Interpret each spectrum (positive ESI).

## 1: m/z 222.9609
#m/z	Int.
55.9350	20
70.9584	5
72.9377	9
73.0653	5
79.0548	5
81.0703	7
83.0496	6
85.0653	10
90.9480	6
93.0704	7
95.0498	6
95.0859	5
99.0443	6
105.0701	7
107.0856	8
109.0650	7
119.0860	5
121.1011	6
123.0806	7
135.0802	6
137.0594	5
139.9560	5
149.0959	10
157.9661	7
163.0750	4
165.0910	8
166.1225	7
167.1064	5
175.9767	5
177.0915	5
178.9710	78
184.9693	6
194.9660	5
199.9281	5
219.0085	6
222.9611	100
Reads as inorganic or metal-containing ion. This scan alone may not settle the call. Confidence 0.78. tR 0.9 min.

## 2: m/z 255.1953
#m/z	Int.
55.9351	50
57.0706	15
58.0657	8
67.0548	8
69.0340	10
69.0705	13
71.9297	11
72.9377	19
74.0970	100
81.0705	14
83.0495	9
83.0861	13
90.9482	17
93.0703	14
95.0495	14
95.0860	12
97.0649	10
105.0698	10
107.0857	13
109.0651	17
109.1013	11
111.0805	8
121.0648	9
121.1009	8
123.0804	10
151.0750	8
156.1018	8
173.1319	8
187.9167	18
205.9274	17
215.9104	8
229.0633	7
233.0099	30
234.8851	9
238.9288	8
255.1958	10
Likely formula C15H26O3 ([M+H]+, ion C15H27O3+). Some main peaks are unassigned, so the spectrum may be mixed. tR 0.9 min.

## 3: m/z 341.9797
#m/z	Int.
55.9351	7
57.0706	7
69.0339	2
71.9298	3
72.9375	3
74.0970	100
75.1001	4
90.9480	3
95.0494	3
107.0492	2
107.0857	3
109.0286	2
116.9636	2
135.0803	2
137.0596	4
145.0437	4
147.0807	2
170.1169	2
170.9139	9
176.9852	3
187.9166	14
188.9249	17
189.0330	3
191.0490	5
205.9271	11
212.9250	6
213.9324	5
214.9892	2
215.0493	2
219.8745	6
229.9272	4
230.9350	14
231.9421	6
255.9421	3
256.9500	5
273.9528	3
Reads as inorganic or metal-containing ion. Confidence 0.80. tR 0.9 min.

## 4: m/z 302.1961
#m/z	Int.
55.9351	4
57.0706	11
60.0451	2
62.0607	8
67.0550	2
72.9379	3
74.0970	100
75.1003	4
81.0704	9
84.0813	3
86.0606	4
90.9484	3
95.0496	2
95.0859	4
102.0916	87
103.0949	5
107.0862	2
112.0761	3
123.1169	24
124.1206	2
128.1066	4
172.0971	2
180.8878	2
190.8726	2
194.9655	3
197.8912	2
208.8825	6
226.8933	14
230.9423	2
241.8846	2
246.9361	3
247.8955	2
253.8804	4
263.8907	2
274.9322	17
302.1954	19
Ion formula probably C15H28NO5+. Confidence 0.63. tR 0.9 min.

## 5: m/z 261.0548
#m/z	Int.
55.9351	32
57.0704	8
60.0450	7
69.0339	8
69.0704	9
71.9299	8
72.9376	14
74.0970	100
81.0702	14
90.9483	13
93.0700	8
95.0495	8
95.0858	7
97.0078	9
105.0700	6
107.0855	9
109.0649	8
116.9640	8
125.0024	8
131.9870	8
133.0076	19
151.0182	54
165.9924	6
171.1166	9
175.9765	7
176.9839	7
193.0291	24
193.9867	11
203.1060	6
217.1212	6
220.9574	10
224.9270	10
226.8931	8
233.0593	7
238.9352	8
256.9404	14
Small ions: 107.0855 C8H11+, 81.0702 C6H9+, 69.0704 C5H9+, 69.0339 C4H5O+, 57.0704 C4H9+. tR 0.9 min.

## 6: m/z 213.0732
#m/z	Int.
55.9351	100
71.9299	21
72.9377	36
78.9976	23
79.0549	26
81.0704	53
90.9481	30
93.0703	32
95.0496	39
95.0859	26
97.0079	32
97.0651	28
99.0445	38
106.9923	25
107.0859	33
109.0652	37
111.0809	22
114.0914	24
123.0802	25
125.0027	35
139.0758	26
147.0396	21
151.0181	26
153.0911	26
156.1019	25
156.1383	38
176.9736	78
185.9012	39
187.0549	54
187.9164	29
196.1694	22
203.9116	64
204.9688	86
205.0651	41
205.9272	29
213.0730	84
Ion formula probably C8H14NaO5+. The call may need more than this one scan. Some main peaks are unassigned, so the spectrum may be mixed. tR 0.9 min.

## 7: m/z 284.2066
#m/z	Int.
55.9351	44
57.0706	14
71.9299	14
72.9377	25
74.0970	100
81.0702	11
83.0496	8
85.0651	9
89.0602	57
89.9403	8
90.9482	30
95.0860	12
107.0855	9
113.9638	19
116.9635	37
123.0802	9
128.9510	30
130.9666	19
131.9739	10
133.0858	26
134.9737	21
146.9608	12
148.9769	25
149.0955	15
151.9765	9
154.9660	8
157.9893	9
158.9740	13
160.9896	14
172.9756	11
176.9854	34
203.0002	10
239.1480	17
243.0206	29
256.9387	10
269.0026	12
Ion formula C12H30NO6+; adduct and structure open. This scan alone may not settle the call. Some main peaks are unassigned, so the spectrum may be mixed. tR 1.0 min.

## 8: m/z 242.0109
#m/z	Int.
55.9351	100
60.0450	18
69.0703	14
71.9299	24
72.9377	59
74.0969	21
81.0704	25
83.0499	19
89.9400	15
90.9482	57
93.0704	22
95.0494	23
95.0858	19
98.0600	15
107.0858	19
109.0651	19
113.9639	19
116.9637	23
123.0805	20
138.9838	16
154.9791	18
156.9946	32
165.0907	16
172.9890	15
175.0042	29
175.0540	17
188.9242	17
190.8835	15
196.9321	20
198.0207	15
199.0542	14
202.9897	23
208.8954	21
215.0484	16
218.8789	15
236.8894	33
Reads as iron adduct ion (FeC8H12NO4+). This scan alone may not settle the call. Confidence 0.89. tR 0.9 min.

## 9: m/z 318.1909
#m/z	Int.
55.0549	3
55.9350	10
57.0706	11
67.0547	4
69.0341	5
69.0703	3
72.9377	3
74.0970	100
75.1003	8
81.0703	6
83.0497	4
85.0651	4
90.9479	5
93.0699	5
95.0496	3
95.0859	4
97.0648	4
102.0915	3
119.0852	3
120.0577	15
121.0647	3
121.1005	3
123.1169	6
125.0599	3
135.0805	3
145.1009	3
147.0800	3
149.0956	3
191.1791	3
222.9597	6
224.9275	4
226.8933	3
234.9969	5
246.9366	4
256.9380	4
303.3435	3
Ion formula probably C15H28NO6+. Confidence 0.77. tR 0.9 min.

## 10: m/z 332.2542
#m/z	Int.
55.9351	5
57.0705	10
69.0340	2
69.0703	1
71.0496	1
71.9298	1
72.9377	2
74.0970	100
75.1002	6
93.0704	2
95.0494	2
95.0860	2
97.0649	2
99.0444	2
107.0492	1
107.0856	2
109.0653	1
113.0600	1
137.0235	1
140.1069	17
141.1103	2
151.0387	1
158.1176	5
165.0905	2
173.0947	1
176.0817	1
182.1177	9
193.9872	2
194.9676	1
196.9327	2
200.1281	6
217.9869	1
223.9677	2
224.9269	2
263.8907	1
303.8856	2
Small ions: 158.1176 C8H16NO2+, 140.1069 C8H14NO+, 74.0970 C4H12N+. Ranked ion formulas (unconfirmed): C16H34N3O4+, score 0.42. tR 1.0 min.

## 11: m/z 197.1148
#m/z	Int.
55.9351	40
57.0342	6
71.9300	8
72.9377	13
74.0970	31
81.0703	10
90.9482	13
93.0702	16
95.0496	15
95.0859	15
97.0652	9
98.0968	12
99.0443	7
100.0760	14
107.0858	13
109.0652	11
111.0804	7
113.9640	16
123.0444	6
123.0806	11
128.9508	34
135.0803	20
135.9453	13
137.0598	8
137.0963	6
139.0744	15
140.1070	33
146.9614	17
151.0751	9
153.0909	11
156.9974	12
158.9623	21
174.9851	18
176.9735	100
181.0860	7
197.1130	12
Small ions: 140.1070 C8H14NO+, 123.0444 C7H7O2+. tR 0.9 min.

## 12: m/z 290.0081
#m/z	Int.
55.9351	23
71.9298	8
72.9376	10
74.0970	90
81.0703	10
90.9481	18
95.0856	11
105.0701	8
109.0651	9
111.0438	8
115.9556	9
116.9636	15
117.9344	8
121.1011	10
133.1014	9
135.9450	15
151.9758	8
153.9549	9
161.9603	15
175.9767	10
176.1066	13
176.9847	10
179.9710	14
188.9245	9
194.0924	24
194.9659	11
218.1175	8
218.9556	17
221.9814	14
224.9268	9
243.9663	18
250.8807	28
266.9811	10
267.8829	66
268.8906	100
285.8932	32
Reads as inorganic or metal-containing ion. Confidence 0.65. tR 0.9 min.

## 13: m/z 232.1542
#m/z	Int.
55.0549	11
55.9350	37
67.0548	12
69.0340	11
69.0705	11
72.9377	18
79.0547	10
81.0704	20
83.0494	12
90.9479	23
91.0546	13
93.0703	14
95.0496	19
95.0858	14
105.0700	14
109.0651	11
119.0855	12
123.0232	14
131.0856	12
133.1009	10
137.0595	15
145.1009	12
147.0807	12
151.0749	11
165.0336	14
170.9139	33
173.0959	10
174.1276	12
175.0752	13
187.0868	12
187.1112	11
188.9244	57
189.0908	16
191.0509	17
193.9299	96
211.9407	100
Ion formula probably C11H22NO4+. Some main peaks are unassigned, so the spectrum may be mixed. tR 0.9 min.

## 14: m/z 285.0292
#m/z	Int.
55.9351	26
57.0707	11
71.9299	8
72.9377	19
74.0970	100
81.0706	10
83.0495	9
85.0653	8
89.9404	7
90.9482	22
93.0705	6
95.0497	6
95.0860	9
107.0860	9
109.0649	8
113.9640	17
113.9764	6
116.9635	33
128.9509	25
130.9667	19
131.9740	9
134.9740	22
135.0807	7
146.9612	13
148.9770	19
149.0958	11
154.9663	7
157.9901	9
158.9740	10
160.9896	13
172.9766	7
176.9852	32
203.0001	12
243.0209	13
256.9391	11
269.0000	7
Reads as iron adduct ion (FeC10H15NO5+). Confidence 0.82. tR 0.9 min.

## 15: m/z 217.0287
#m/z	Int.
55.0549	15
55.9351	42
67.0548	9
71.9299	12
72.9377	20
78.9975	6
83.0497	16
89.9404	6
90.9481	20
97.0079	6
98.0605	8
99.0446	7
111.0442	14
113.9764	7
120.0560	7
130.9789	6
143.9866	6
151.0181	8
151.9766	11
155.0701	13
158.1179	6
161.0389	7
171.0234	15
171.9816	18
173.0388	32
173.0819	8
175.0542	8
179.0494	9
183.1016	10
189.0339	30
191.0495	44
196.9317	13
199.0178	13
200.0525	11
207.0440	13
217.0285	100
Losses from the precursor: H2O to 199.0178, CO to 189.0339, CO2 to 173.0388, CH2O2 to 171.0234. Small ions: 111.0442 C6H7O2+, 99.0446 C5H7O2+, 98.0605 C5H8NO+, 83.0497 C5H7O+, 67.0548 C5H7+. tR 1.0 min.

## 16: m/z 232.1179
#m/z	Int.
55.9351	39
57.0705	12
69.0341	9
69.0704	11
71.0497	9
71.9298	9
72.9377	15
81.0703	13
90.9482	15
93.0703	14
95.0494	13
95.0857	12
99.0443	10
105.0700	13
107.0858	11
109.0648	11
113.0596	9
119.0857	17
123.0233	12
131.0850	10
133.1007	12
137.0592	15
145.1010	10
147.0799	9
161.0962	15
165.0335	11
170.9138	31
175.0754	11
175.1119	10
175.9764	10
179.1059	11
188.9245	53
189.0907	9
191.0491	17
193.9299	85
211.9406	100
Ion formula probably C10H18NO5+. The call may need more than this one scan. Some main peaks are unassigned, so the spectrum may be mixed. tR 0.9 min.

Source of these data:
Source given for the study: environmental samples
Instrument: Q Exactive HF
Preparation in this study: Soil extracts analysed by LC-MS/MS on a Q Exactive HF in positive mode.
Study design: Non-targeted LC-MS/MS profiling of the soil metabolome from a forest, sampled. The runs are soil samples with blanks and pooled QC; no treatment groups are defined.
Method: positive mode LC-MS/MS, Q Exactive HF
Setting: forest
Material: forest soil
Title: Tuebingen Forest Soil Meta-Metabolome
